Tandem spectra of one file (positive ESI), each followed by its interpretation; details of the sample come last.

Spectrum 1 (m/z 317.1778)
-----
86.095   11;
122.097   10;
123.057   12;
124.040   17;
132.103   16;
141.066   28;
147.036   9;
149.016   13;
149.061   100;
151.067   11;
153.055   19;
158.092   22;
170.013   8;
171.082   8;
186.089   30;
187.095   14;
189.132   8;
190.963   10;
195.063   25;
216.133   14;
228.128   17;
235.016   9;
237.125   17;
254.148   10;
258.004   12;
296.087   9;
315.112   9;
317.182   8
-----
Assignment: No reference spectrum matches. Formula: undetermined. Small ions: 122.097 C8H12N+. RT 0.7 min.

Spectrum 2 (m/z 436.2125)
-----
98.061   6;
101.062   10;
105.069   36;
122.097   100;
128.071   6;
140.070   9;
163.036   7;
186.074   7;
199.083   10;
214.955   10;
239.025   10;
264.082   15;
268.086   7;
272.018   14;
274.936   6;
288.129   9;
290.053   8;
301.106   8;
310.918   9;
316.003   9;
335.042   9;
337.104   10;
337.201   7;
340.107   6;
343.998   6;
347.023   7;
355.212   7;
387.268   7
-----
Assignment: Tentative composition C26H30NO5+. RT 0.7 min.
Peak formulas, by exact mass: m/z 301.106 C17H17O5+ | m/z 199.083 C9H13NO4+• | m/z 140.070 C7H10NO2+ | m/z 128.071 C6H10NO2+ | m/z 122.097 C8H12N+ | m/z 105.069 C8H9+ | m/z 98.061 C5H8NO+
Ranked candidates for C26H29NO5 [M+H]+: Cryogenine, COc1cc2c(cc1OC)C1CC(CC3CCCCN31)OC(=O)C=Cc1ccc(O)c-2c1: 0.15 | not listed: 0.85

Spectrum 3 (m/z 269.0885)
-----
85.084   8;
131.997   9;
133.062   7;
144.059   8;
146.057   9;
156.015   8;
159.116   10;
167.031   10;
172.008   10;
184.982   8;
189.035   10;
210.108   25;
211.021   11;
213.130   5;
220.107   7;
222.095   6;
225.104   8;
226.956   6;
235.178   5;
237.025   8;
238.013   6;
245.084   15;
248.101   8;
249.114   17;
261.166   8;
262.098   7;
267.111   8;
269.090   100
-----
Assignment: The ion is C13H14N2NaO3+. Another ion of the same compound would help confirm this. RT 2.7 min.

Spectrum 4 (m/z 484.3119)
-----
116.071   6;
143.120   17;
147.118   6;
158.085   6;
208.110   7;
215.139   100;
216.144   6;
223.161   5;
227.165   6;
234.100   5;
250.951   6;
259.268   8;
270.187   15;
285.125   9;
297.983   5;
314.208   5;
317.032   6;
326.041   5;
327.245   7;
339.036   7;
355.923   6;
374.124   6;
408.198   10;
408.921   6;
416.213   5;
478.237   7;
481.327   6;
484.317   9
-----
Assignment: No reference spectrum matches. Formula: undetermined. Small ions: 147.118 C11H15+, 116.071 C5H10NO2+. RT 2.9 min.

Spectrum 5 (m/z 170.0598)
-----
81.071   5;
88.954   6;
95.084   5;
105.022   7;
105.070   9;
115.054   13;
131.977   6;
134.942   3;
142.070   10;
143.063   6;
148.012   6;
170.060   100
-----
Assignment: Tentative composition C11H8NO+. RT 3.3 min.

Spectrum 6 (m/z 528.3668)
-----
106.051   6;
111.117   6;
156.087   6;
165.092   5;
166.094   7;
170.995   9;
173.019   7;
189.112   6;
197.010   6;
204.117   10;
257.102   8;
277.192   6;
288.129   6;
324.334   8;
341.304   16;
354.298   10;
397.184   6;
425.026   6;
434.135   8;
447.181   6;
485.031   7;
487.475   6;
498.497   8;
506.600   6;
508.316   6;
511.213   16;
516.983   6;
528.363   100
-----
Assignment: The ion is C30H51NNaO5+. Another ion of the same compound would help confirm this. RT 5.5 min.

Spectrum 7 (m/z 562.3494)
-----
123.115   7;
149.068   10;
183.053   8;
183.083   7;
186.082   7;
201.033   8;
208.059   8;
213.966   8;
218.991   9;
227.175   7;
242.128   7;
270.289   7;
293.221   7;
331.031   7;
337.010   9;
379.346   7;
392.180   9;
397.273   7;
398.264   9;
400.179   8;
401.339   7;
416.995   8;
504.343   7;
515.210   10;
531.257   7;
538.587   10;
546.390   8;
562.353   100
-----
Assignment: The ion is C33H49NNaO5+. Another ion of the same compound would help confirm this. RT 5.6 min.

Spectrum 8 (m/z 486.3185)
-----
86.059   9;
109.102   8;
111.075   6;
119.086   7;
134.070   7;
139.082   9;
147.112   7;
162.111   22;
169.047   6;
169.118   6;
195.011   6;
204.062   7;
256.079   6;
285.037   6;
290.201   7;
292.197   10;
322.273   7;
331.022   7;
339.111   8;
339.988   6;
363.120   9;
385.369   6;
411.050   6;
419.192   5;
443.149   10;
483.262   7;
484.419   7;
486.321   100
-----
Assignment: The ion is C27H45NNaO5+. Another ion of the same compound would help confirm this. RT 5.9 min.

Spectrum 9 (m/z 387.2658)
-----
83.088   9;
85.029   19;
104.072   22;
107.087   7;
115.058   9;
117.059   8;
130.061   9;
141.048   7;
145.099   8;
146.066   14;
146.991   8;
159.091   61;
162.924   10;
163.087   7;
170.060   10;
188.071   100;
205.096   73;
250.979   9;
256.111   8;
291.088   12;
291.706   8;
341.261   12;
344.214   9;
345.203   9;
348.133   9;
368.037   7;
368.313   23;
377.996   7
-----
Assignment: Likely N-Lauroyl Tryptophan, CCCCCCCCCCCC(=O)NC(Cc1c[nH]c2ccccc12)C(=O)O or a close isomer (C23H34N2O3, [M+H]+). Likely class: Carboxylic acids and derivatives. RT 6.1 min.
Peak formulas, by exact mass: m/z 341.261 C22H33N2O+ loss of CH2O2 | m/z 188.071 C11H10NO2+ | m/z 170.060 C11H8NO+ | m/z 163.087 C9H11N2O+ | m/z 159.091 C10H11N2+ | m/z 145.099 C6H13N2O2+ | m/z 107.087 C8H11+ | m/z 104.072 C4H10NO2+ | m/z 85.029 C4H5O2+
Ranked candidates for C23H34N2O3 [M+H]+: N-Lauroyl Tryptophan, CCCCCCCCCCCC(=O)NC(Cc1c[nH]c2ccccc12)C(=O)O: 0.23 | not listed: 0.77

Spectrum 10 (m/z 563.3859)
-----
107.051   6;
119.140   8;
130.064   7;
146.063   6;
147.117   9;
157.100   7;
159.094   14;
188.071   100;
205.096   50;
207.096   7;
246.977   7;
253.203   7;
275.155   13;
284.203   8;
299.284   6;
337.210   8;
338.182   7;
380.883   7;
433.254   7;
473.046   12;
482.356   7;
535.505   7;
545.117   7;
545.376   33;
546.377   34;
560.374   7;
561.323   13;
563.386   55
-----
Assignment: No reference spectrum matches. Candidate ion formulas, none certain: C28H56N2O7P+, score 0.09. Losses from the precursor: H2O to 545.376. Small ions: 147.117 C11H15+. RT 6.1 min.

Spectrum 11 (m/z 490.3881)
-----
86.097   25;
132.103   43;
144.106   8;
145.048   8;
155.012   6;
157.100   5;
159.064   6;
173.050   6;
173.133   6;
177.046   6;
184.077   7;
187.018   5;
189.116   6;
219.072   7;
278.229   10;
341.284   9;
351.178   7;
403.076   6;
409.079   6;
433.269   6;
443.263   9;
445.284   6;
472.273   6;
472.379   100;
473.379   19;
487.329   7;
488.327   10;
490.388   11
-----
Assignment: C30H52NO4+; most likely C30H51NO4 as [M+H]+. No structure assigned. RT 6.3 min.
Peak formulas, by exact mass: m/z 490.388 C30H52NO4+ precursor | m/z 472.379 C30H50NO3+ loss of H2O | m/z 341.284 C24H37O+ | m/z 184.077 C12H10NO+ | m/z 173.133 C13H17+ | m/z 132.103 C6H14NO2+ | m/z 86.097 C5H12N+
Ranked candidates for C30H51NO4 [M+H]+: leucinolithocholic acid, CC(C)CC(NC(=O)CCC(C)C1CCC2C3CCC4CC(O)CCC4(C)C3CCC12C)C(=O)O: 0.10 | isoleucinolithocholic acid, CCC(C)C(NC(=O)CCC(C)C1CCC2C3CCC4CC(O)CCC4(C)C3CCC12C)C(=O)O: 0.08 | not listed: 0.82

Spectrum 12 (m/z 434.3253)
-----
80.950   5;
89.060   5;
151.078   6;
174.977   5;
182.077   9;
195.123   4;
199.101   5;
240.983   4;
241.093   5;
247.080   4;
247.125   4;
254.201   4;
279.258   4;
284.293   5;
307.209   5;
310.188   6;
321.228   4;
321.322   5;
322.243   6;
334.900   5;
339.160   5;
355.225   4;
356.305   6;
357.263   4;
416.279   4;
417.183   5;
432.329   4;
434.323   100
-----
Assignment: Tentative composition C24H45NNaO4+. Another ion of the same compound would help confirm this. RT 6.6 min.

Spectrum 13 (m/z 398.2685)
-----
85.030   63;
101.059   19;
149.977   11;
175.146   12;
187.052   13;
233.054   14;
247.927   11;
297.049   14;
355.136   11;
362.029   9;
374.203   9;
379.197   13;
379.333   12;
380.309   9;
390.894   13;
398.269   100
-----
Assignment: The ion is C23H37NNaO3+. Another ion of the same compound would help confirm this. RT 6.9 min.

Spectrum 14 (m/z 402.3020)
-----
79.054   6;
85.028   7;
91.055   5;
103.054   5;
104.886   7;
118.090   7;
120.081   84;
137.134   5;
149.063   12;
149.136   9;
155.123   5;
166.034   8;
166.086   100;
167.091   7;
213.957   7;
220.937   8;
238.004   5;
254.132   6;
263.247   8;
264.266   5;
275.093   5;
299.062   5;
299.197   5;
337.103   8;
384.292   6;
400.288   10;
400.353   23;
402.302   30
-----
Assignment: Probably FA 16:1 amide of phenylalanine, C25H39NO3, as [M+H]+. RT 7.0 min.
Peak formulas, by exact mass: m/z 402.302 C25H40NO3+ precursor | m/z 384.292 C25H38NO2+ loss of H2O | m/z 166.086 C9H12NO2+ | m/z 137.134 C10H17+ | m/z 120.081 C8H10N+ | m/z 103.054 C8H7+ | m/z 91.055 C7H7+ | m/z 85.028 C4H5O2+ | m/z 79.054 C6H7+

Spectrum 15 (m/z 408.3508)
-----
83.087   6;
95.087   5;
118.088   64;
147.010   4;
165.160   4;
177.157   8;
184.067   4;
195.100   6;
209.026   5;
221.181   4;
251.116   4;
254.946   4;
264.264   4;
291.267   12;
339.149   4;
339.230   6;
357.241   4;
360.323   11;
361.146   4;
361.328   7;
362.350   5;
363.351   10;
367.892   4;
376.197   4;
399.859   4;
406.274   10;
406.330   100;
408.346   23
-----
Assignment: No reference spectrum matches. Formula: undetermined. Small ions: 118.088 C5H12NO2+, 83.087 C6H11+. RT 7.6 min.

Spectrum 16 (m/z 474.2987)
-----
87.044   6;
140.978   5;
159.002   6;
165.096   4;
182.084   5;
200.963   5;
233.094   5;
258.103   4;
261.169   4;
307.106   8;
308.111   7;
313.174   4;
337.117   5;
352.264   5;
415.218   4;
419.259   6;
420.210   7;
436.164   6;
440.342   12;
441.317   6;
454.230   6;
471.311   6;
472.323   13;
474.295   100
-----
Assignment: Tentative composition C29H41NNaO3+. Another ion of the same compound would help confirm this. RT 7.6 min.

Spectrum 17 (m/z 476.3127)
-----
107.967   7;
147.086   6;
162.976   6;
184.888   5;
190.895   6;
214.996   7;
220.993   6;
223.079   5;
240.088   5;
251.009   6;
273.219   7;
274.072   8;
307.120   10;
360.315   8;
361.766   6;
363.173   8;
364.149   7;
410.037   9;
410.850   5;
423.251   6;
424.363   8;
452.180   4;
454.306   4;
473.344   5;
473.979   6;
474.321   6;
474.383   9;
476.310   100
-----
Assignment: Tentative composition C26H42N3O5+. RT 8.0 min.

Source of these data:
Species: Homo sapiens
Acquired on: impact
Extract: ethanol-water (9:1)
Clinical group: healthy
Time: day 2
Material: feces
Method: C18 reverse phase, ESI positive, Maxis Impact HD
Data set: Malawi Legume Study
